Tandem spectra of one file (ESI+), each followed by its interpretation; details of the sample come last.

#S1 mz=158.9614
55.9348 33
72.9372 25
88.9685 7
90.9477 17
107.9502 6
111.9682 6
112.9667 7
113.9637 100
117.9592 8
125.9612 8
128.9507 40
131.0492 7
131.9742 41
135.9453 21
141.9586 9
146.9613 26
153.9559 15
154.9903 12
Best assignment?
Reads as inorganic or metal-containing ion. Elutes at 0.5 min.

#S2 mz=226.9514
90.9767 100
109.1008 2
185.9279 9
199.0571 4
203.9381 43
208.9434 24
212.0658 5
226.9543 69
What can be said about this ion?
Reads as inorganic or metal-containing ion. Elutes at 0.6 min.

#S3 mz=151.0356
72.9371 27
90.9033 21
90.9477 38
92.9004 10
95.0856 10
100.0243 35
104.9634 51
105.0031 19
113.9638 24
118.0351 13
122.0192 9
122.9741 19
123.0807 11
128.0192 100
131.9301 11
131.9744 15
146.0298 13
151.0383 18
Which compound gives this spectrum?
Reads as magnesium adduct ion (MgC5H7N2O2+). This scan alone may not settle the call. Elutes at 0.7 min.

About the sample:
Acquired on: Q Exactive
Study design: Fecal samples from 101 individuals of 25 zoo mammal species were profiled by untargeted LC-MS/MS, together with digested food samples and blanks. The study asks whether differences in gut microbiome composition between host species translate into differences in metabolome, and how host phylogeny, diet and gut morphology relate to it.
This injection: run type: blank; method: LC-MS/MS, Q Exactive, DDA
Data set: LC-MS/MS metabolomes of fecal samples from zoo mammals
